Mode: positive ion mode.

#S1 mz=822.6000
101.0968 31 C6H13O+
108.0858 36
115.0758 35 C6H11O2+
117.0903 68 C6H13O2+
166.1283 35
175.1325 100 C9H19O3+
204.1532 62
233.1746 92 C12H25O4+
262.1939 43
291.2176 37 C18H29NO2+•
Interpretation: Tentative composition C47H85NO8P+. It comes off at 8.6 min.

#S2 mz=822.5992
99.0801 35 C6H11O+
108.0857 40
117.0911 75 C6H13O2+
137.1064 36
166.1274 39
175.1322 98 C9H19O3+
204.1532 57
233.1744 100 C12H25O4+
262.1954 54
291.2170 49 C15H31O5+
Interpretation: Tentative composition C47H85NO8P+. It comes off at 8.6 min.

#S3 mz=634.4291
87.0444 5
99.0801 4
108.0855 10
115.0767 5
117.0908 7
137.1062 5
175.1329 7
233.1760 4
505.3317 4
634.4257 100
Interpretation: Small ions: 117.0908 C6H13O2+, 99.0801 C6H11O+, 87.0444 C4H7O2+. It comes off at 8.6 min.

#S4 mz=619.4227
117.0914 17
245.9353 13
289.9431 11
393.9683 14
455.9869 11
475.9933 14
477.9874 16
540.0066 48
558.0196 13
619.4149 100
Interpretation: Small ions: 117.0914 C6H13O2+. It comes off at 8.7 min.

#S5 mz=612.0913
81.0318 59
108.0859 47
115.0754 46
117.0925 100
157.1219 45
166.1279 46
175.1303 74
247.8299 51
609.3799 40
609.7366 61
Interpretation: Small ions: 157.1219 C9H17O2+, 115.0754 C6H11O2+. It comes off at 8.7 min.

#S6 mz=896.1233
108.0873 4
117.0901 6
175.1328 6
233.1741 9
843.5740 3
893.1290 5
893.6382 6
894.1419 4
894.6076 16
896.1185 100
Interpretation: No confident match or formula. It comes off at 8.7 min.

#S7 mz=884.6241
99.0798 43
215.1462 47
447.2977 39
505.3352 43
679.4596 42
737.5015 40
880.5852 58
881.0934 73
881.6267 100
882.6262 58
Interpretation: Unassigned. It comes off at 8.7 min.

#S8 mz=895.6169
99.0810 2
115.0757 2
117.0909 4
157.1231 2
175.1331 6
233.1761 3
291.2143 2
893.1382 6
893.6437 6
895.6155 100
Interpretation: Small ions: 117.0909 C6H13O2+, 115.0757 C6H11O2+, 99.0810 C6H11O+. It comes off at 8.7 min.

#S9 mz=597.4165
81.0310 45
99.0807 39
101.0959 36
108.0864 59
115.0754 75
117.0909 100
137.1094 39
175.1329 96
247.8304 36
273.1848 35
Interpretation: Small ions: 117.0909 C6H13O2+, 115.0754 C6H11O2+, 101.0959 C6H13O+, 99.0807 C6H11O+. It comes off at 8.7 min.

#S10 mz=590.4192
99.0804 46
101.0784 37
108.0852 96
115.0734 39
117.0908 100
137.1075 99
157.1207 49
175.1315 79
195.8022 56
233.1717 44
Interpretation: Small ions: 137.1075 C8H13N2+, 117.0908 C6H13O2+, 99.0804 C6H11O+. It comes off at 8.7 min.

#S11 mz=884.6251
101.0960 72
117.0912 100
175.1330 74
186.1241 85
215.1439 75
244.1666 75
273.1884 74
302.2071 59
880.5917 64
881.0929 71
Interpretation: Small ions: 117.0912 C6H13O2+, 101.0960 C6H13O+. It comes off at 8.7 min.

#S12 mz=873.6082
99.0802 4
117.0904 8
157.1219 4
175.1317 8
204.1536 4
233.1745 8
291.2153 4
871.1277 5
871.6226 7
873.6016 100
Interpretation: Small ions: 157.1219 C9H17O2+, 99.0802 C6H11O+. It comes off at 8.8 min.

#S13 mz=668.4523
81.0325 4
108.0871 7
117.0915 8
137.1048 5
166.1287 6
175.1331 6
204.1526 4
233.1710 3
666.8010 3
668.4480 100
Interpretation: Small ions: 117.0915 C6H13O2+. It comes off at 8.8 min.

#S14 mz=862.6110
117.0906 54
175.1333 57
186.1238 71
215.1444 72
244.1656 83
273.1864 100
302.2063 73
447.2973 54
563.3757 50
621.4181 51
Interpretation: Unknown. It comes off at 8.8 min.

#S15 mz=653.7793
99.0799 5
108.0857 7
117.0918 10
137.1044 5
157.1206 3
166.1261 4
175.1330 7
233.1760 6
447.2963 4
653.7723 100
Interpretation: Unknown. It comes off at 8.8 min.

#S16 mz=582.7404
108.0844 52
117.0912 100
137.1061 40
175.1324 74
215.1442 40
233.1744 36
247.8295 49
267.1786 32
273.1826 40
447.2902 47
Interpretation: Small ions: 117.0912 C6H13O2+. It comes off at 8.8 min.

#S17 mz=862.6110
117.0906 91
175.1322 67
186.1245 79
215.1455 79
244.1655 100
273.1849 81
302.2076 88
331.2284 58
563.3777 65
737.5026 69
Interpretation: No confident match or formula. It comes off at 8.8 min.

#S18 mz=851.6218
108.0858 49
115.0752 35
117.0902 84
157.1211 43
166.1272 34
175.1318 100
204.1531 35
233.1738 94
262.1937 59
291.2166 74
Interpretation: Small ions: 115.0752 C6H11O2+. It comes off at 8.8 min.

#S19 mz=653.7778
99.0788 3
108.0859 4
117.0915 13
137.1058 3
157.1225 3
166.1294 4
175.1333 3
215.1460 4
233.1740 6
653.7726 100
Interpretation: Small ions: 157.1225 C9H17O2+, 117.0915 C6H13O2+. It comes off at 8.8 min.

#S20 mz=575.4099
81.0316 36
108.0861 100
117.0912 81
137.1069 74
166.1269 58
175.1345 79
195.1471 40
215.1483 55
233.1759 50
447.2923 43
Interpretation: Small ions: 137.1069 C8H13N2+, 117.0912 C6H13O2+. It comes off at 8.8 min.

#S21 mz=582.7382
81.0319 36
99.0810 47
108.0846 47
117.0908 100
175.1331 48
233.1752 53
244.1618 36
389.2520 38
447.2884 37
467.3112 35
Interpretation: Small ions: 117.0908 C6H13O2+, 99.0810 C6H11O+. It comes off at 8.8 min.

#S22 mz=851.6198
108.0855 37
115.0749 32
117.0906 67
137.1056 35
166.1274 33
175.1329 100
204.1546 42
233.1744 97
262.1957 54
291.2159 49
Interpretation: Unassigned. It comes off at 8.8 min.

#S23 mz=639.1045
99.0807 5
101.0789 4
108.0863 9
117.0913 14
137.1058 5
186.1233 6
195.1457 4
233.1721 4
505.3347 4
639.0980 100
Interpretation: Small ions: 117.0913 C6H13O2+, 99.0807 C6H11O+. It comes off at 8.8 min.

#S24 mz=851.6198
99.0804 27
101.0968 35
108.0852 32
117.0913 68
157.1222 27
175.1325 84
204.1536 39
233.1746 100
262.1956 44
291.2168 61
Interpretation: Small ions: 157.1222 C9H17O2+, 117.0913 C6H13O2+, 99.0804 C6H11O+. It comes off at 8.8 min.

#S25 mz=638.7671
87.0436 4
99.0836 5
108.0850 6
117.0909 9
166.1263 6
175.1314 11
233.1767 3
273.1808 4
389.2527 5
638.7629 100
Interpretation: Small ions: 117.0909 C6H13O2+, 87.0436 C4H7O2+. It comes off at 8.8 min.

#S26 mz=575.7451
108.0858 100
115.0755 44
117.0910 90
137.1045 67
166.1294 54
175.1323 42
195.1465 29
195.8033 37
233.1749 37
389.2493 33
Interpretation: Small ions: 117.0910 C6H13O2+, 115.0755 C6H11O2+. It comes off at 8.8 min.

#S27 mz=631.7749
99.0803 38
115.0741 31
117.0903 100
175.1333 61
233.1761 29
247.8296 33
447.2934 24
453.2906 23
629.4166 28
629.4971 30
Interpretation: Small ions: 99.0803 C6H11O+. It comes off at 8.8 min.

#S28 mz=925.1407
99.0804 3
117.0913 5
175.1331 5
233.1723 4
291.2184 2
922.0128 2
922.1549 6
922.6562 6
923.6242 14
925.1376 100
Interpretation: Small ions: 117.0913 C6H13O2+, 99.0804 C6H11O+. It comes off at 8.9 min.

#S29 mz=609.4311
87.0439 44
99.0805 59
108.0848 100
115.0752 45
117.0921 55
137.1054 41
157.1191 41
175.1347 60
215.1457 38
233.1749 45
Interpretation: Small ions: 115.0752 C6H11O2+, 99.0805 C6H11O+, 87.0439 C4H7O2+. It comes off at 8.9 min.

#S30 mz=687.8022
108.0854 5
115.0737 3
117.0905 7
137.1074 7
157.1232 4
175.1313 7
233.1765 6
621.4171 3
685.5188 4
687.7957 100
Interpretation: Small ions: 137.1074 C8H13N2+. It comes off at 8.9 min.

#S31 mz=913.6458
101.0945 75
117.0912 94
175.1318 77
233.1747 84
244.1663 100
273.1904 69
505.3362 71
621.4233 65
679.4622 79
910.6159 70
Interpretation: Small ions: 117.0912 C6H13O2+. It comes off at 8.9 min.

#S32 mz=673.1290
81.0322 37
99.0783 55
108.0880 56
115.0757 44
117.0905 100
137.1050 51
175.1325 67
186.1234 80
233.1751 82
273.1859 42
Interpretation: Small ions: 115.0757 C6H11O2+. It comes off at 8.9 min.

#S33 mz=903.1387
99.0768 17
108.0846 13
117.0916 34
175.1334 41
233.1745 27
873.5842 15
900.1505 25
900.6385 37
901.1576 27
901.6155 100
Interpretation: Unknown. It comes off at 8.9 min.

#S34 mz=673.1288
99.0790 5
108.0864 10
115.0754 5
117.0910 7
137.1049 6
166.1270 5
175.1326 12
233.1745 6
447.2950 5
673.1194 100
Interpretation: Small ions: 117.0910 C6H13O2+, 115.0754 C6H11O2+. It comes off at 8.9 min.
